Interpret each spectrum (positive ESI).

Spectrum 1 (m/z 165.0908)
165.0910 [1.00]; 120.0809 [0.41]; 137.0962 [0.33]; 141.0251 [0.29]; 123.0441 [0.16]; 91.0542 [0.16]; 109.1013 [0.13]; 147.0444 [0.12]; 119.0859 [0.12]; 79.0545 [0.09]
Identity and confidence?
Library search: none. Formula: undetermined. Mass differences fit CO to 137.0962, C3H6 to 123.0441, CH2O2 to 119.0859. Small ions: 137.0962 C9H13O+, 123.0441 C7H7O2+, 120.0809 C8H10N+, 119.0859 C9H11+, 109.1013 C8H13+, 91.0542 C7H7+, 79.0545 C6H7+. Commonly read as 120.0809 (phenylalanine immonium), 91.0542 (benzyl or tropylium), though other structures fit. RT 219 s.

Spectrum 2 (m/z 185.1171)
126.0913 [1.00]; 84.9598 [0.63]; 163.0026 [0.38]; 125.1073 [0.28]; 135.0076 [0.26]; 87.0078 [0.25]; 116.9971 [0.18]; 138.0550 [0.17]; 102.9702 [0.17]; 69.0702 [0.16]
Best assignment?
Ion formula probably C10H17O3+. Much of the strong signal is not assigned to this ion. RT 221 s.

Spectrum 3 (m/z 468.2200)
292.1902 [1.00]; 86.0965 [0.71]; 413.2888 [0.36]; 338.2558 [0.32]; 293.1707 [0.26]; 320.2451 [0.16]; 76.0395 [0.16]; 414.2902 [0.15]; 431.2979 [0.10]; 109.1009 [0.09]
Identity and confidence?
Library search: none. Formula: undetermined. Small ions: 109.1009 C8H13+, 86.0965 C5H12N+, 76.0395 C2H6NO2+. Commonly read as 86.0965 (leucine or isoleucine immonium), though other structures fit. RT 222 s.

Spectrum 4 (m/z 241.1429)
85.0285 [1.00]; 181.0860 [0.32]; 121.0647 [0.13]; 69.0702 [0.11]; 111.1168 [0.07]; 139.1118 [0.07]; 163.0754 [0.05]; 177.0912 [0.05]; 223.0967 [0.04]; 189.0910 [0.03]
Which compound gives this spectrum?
C13H21O4+; most likely C13H20O4 as [M+H]+. No structure assigned. Estimated probability 0.79. RT 222 s.
Assigned peaks: 181.0860 C10H13O3+ (C3H8O lost); 177.0912 C11H13O2+ (C2H8O2 lost); 163.0754 C10H11O2+ (C3H10O2 lost); 139.1118 C9H15O+ (C4H6O3 lost); 121.0647 C8H9O+ (C5H12O3 lost); 111.1168 C8H15+ (C5H6O4 lost); 85.0285 C4H5O2+ (C9H16O2 lost); 69.0702 C5H9+ (C8H12O4 lost)

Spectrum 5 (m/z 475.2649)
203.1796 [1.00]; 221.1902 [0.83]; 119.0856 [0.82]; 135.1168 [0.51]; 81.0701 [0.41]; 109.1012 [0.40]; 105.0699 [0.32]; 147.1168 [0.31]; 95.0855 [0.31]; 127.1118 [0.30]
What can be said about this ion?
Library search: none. Formula candidates: C22H39N2O9+ (score 0.59, explains 100%). If C22H39N2O9+: fragment formulas: 221.1902 C15H25O+, 203.1796 C15H23+, 147.1168 C11H15+, 135.1168 C10H15+, 127.1118 C8H15O+, 119.0856 C9H11+, 109.1012 C8H13+, 105.0699 C8H9+, 95.0855 C7H11+, 81.0701 C6H9+. RT 223 s.

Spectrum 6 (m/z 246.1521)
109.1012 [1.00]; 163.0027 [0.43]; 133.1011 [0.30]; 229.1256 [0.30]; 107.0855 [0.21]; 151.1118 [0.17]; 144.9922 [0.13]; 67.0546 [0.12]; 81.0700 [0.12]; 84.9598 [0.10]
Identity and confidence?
C12H24NO2S+; most likely C12H20O2S as [M+NH4]+. No structure assigned. Estimated probability 0.77. RT 223 s.
Assigned peaks: 229.1256 C12H21O2S+ (NH3 lost); 151.1118 C10H15O+ (C2H9NOS lost); 133.1011 C10H13+ (C2H11NO2S lost); 109.1012 C8H13+ (C4H11NO2S lost); 107.0855 C8H11+ (C4H13NO2S lost); 81.0700 C6H9+ (C6H15NO2S lost); 67.0546 C5H7+ (C7H17NO2S lost)

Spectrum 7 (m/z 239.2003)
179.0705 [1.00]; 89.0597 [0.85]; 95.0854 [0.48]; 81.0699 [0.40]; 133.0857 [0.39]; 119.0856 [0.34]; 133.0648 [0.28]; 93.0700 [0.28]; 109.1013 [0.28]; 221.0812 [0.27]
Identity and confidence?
C15H27O2+; most likely C15H26O2 as [M+H]+. No structure assigned. Estimated probability 0.75. RT 225 s.
Assigned peaks: 119.0856 C9H11+ (C6H16O2 lost); 109.1013 C8H13+ (C7H14O2 lost); 95.0854 C7H11+ (C8H16O2 lost); 93.0700 C7H9+ (C8H18O2 lost); 81.0699 C6H9+ (C9H18O2 lost)

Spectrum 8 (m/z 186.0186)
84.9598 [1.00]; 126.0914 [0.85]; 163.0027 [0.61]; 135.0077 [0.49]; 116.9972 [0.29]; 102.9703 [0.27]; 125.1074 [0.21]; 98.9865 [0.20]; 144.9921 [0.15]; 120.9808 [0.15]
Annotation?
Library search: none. Formula: undetermined. RT 225 s.

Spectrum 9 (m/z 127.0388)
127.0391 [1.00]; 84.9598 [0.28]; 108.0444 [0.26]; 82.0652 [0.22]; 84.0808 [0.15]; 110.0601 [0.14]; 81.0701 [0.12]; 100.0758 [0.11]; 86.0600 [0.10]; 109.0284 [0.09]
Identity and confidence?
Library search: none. Formula: undetermined. Mass differences fit H2O to 109.0284. Small ions: 109.0284 C6H5O2+. RT 226 s.

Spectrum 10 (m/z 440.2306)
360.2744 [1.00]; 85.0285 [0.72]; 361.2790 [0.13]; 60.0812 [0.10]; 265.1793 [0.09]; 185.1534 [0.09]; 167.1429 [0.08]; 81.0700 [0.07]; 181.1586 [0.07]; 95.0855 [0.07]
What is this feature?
C19H38NO8S+; most likely C19H37NO8S as [M+H]+. No structure assigned. This scan alone may not settle the call. Estimated probability 0.80. RT 227 s.
Assigned peaks: 360.2744 C19H38NO5+ (SO3 lost); 265.1793 C16H25O3+ (C3H13NO5S lost); 185.1534 C11H21O2+; 181.1586 C12H21O+; 167.1429 C11H19O+; 95.0855 C7H11+; 85.0285 C4H5O2+; 81.0700 C6H9+; 60.0812 C3H10N+
Possible structures for C19H37NO8S [M+H]+ (probability): C[N+](C)(C)CC(CC(=O)[O-])OC(=O)CCCCCCCCCCCOS(=O)(=O)O (in silico) (10%); CC(CCCCCCCCCC(=O)OC(CC(=O)[O-])C[N+](C)(C)C)OS(=O)(=O)O (in silico) (4%); something else (86%)

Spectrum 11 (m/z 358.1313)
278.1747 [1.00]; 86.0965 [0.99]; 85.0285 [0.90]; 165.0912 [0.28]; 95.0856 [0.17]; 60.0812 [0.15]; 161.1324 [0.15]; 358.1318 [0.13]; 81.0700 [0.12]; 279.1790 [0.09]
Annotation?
Tentatively Desmethyltetrahydropiperine sulfate, O=C(CCCCc1ccc(O)c(OS(=O)(=O)O)c1)N1CCCCC1 or a related isomer (C16H23NO6S, [M+H]+). Estimated probability 0.51. RT 228 s.
Assigned peaks: 358.1318 C16H24NO6S+ (precursor); 278.1747 C16H24NO3+ (SO3 lost); 165.0912 C10H13O2+ (C6H11NO4S lost); 161.1324 C12H17+ (C4H7NO6S lost); 95.0856 C7H11+; 86.0965 C5H12N+; 85.0285 C4H5O2+; 81.0700 C6H9+; 60.0812 C3H10N+
Possible structures for C16H23NO6S [M+H]+ (probability): Desmethyltetrahydropiperine sulfate, O=C(CCCCc1ccc(O)c(OS(=O)(=O)O)c1)N1CCCCC1 (42%); O=C(CCCCc1ccc(OS(=O)(=O)O)c(O)c1)N1CCCCC1 (in silico) (4%); something else (54%)

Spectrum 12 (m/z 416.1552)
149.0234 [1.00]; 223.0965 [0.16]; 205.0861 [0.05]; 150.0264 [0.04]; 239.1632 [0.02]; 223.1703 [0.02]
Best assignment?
Tentatively CCCCOC(=O)c1ccccc1C(=O)OC1OC(C(=O)O)C(O)C(O)C1O or a related isomer (C18H22O10, [M+NH4]+). Estimated probability 0.68. RT 228 s.
Assigned peaks: 223.0965 C12H15O4+ (C6H11NO6 lost); 205.0861 C12H13O3+; 149.0234 C8H5O3+
Possible structures for C18H22O10 [M+NH4]+ (probability): CCCCOC(=O)c1ccccc1C(=O)OC1OC(C(=O)O)C(O)C(O)C1O (68%); something else (32%)

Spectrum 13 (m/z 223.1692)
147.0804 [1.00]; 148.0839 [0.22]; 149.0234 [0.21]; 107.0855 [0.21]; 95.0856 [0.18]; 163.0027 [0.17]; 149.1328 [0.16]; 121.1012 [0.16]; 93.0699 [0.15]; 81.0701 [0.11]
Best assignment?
C14H23O2+; most likely C14H22O2 as [M+H]+. No structure assigned. Much of the strong signal is not assigned to this ion. RT 228 s.

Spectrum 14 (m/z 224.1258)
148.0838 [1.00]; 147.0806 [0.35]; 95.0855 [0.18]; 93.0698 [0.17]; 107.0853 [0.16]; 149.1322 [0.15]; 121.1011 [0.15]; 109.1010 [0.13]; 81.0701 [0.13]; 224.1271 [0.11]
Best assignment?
Ion formula C10H19NNaO3+; adduct and structure open. Another ion of the same compound would help confirm this. Estimated probability 0.98. RT 229 s.
Assigned peaks: 224.1271 C10H19NNaO3+ (precursor); 147.0806 C10H11O+ (H8NNaO2 lost); 121.1011 C9H13+ (CH6NNaO3 lost); 109.1010 C8H13+ (C2H6NNaO3 lost); 107.0853 C8H11+ (C2H8NNaO3 lost); 95.0855 C7H11+ (C3H8NNaO3 lost); 93.0698 C7H9+ (C3H10NNaO3 lost); 81.0701 C6H9+ (C4H10NNaO3 lost)

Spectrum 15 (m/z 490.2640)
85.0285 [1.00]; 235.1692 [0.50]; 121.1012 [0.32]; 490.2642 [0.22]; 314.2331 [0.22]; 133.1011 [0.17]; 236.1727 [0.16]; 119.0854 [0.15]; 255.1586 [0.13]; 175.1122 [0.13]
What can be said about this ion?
Ion formula probably C23H40NO10+. This scan alone may not settle the call. Estimated probability 0.73. RT 229 s.
Assigned peaks: 490.2642 C23H40NO10+ (precursor); 314.2331 C17H32NO4+ (C6H8O6 lost); 255.1586 C14H23O4+; 235.1692 C15H23O2+; 175.1122 C12H15O+; 133.1011 C10H13+; 121.1012 C9H13+; 119.0854 C9H11+; 85.0285 C4H5O2+

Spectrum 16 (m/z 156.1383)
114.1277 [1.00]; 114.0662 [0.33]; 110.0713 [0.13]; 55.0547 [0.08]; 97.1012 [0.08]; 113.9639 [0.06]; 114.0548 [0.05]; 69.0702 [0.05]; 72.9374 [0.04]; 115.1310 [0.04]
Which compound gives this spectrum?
Ion formula probably C9H18NO+. May be an in-source fragment. Estimated probability 0.63. RT 230 s.
Assigned peaks: 114.1277 C7H16N+ (C2H2O lost); 97.1012 C7H13+ (C2H5NO lost); 69.0702 C5H9+ (C4H9NO lost); 55.0547 C4H7+ (C5H11NO lost)

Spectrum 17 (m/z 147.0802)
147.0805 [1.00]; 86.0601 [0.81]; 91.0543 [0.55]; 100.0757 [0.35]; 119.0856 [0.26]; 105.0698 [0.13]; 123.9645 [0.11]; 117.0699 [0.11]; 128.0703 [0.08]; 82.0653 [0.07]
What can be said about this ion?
Ion formula probably C10H11O+. RT 231 s.

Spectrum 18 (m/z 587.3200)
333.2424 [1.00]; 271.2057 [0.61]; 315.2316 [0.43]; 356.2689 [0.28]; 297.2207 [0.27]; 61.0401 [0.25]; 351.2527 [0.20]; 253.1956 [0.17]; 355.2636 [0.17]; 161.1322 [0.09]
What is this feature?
Ion formula probably C33H47O9+. Estimated probability 0.59. RT 231 s.
Assigned peaks: 355.2636 C24H35O2+; 351.2527 C21H35O4+; 333.2424 C21H33O3+; 315.2316 C21H31O2+; 297.2207 C21H29O+; 271.2057 C19H27O+; 253.1956 C19H25+; 161.1322 C12H17+

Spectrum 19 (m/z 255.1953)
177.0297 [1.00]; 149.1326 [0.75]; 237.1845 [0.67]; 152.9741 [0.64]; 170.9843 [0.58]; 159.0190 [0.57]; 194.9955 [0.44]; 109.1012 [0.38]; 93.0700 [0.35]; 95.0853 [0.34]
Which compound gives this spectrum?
C15H27O3+; most likely C15H26O3 as [M+H]+. No structure assigned. Estimated probability 0.77. RT 232 s.
Assigned peaks: 237.1845 C15H25O2+ (H2O lost); 149.1326 C11H17+ (C4H10O3 lost); 109.1012 C8H13+ (C7H14O3 lost); 95.0853 C7H11+ (C8H16O3 lost); 93.0700 C7H9+ (C8H18O3 lost)

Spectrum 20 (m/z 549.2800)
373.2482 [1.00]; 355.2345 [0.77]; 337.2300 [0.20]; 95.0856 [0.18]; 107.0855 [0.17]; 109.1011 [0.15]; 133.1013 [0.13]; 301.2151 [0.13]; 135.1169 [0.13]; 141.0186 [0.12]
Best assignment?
C28H41N2O9+; most likely C28H40N2O9 as [M+H]+. No structure assigned. Estimated probability 0.71. RT 233 s.
Assigned peaks: 373.2482 C22H33N2O3+ (C6H8O6 lost); 355.2345 C19H33NO5+•; 301.2151 C20H29O2+; 141.0186 C6H5O4+; 135.1169 C10H15+; 133.1013 C10H13+; 109.1011 C8H13+; 107.0855 C8H11+; 95.0856 C7H11+

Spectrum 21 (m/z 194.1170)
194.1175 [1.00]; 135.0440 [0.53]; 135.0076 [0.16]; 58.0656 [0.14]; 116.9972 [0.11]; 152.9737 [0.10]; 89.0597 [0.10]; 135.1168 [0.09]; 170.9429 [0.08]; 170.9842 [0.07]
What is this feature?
C11H16NO2+; most likely C11H15NO2 as [M+H]+. No structure assigned. Estimated probability 0.82. RT 233 s.
Assigned peaks: 194.1175 C11H16NO2+ (precursor); 135.1168 C10H15+ (CHNO2 lost); 135.0440 C8H7O2+ (C3H9N lost); 58.0656 C3H8N+ (C8H8O2 lost)

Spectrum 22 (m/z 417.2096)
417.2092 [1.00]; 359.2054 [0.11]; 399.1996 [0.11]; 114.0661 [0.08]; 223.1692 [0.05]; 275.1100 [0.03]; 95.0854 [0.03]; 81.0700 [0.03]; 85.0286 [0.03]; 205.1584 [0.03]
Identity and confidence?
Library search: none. Formula candidates: C22H27F2N4O2+ (score 0.88, explains 96%). If right, neutral C22H26F2N4O2, [M+H]+. If C22H27F2N4O2+: fragments: 399.1996 C22H25F2N4O+, 275.1100 C14H13F2N4+, 223.1692 C14H23O2+, 205.1584 C14H21O+, 114.0661 C4H8N3O+, 95.0854 C7H11+, 85.0286 C4H5O2+, 81.0700 C6H9+. Mass differences fit H2O to 399.1996. RT 235 s.

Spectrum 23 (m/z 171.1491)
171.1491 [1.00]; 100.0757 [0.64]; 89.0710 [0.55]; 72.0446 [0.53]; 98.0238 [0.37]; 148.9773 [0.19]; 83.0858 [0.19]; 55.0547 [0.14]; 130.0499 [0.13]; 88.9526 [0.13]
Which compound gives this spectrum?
C9H19N2O+; most likely C9H18N2O as [M+H]+. No structure assigned. Estimated probability 0.88. RT 236 s.
Assigned peaks: 171.1491 C9H19N2O+ (precursor); 100.0757 C5H10NO+ (C4H9N lost); 89.0710 C3H9N2O+ (C6H10 lost); 83.0858 C6H11+ (C3H8N2O lost); 72.0446 C3H6NO+ (C6H13N lost); 55.0547 C4H7+ (C5H12N2O lost)

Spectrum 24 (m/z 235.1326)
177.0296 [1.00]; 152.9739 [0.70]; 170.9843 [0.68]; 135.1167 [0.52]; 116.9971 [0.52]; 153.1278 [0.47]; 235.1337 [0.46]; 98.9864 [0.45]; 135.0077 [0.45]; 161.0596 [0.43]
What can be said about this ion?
Ion formula C14H19O3+; adduct and structure open. This scan alone may not settle the call. Estimated probability 0.98. RT 236 s.
Assigned peaks: 235.1337 C14H19O3+ (precursor); 161.0596 C10H9O2+ (C4H10O lost); 153.1278 C10H17O+ (C4H2O2 lost); 135.1167 C10H15+ (C4H4O3 lost)
Possible structures for C14H18O3 [M+H]+ (probability): CC(C)=CCCC1=CCC2C(=O)OC(=O)C2C1 (11%); CC1(C)CC2CC(C=O)=C3COC(=O)CC32C1 (4%); something else (85%)

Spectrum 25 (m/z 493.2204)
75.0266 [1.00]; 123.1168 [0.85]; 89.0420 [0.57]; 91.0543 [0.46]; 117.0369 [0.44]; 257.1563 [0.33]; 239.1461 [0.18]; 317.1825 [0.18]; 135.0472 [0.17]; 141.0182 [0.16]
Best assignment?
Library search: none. Formula candidates: C21H37N2O9S+ (score 0.12, explains 93%). Small ions: 123.1168 C9H15+, 91.0543 C7H7+. Commonly read as 91.0543 (benzyl or tropylium), though other structures fit. RT 236 s.

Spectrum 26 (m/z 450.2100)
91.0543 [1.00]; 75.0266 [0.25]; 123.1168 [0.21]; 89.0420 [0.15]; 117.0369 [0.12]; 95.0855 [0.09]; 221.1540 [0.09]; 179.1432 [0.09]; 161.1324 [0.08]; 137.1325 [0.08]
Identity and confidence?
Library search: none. Formula: undetermined. Small ions: 161.1324 C12H17+, 137.1325 C10H17+, 123.1168 C9H15+, 95.0855 C7H11+, 91.0543 C7H7+. Commonly read as 91.0543 (benzyl or tropylium), though other structures fit. RT 237 s.

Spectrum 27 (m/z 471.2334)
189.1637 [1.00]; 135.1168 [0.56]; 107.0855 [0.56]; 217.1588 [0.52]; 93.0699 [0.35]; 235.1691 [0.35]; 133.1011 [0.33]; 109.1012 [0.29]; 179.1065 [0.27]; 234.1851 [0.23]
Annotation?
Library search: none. Formula candidates: C22H35N2O9+ (score 0.58, explains 100%). If C22H35N2O9+: main product ions: 235.1691 C15H23O2+, 234.1851 C15H24NO+, 217.1588 C15H21O+, 189.1637 C14H21+, 179.1065 C11H15O2+, 135.1168 C10H15+, 133.1011 C10H13+, 109.1012 C8H13+, 107.0855 C8H11+, 93.0699 C7H9+. RT 237 s.

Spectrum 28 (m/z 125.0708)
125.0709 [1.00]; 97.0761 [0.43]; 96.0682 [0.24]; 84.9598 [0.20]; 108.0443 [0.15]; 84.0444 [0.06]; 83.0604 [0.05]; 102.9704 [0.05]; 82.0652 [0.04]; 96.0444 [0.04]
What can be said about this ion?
C6H9N2O+; most likely C6H8N2O as [M+H]+. No structure assigned. Estimated probability 0.81. RT 238 s.
Assigned peaks: 125.0709 C6H9N2O+ (precursor); 108.0443 C6H6NO+ (NH3 lost); 97.0761 C5H9N2+ (CO lost); 96.0444 C5H6NO+ (CH3N lost); 84.0444 C4H6NO+ (C2H3N lost); 83.0604 C4H7N2+ (C2H2O lost); 82.0652 C5H8N+ (HNCO lost)

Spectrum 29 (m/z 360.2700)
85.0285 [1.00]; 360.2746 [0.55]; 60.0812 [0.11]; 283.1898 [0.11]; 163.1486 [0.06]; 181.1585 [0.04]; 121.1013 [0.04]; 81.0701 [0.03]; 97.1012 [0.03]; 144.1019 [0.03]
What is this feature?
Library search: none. Formula: undetermined. Small ions: 163.1486 C12H19+, 85.0285 C4H5O2+, 60.0812 C3H10N+. Commonly read as 85.0285 (the acylcarnitine marker), though other structures fit. RT 238 s.

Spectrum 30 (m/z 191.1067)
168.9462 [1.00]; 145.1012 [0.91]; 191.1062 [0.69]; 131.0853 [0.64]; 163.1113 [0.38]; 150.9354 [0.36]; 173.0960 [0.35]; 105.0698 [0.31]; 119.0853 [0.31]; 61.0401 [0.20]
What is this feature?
Ion formula C12H15O2+; adduct and structure open. Estimated probability 1.00. RT 238 s.
Assigned peaks: 191.1062 C12H15O2+ (precursor); 173.0960 C12H13O+ (H2O lost); 163.1113 C11H15O+ (CO lost); 145.1012 C11H13+ (CH2O2 lost); 131.0853 C10H11+ (C2H4O2 lost); 119.0853 C9H11+ (C3H4O2 lost); 105.0698 C8H9+ (C4H6O2 lost)

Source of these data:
Source: Homo sapiens
MS platform: Q Exactive
Preparation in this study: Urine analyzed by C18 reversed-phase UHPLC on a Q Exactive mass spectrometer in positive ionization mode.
Sample: method: C18 RP-UHPLC positive mode, Q Exactive; clinical group: healthy; material: urine
Study: SEED Grants - - Urine
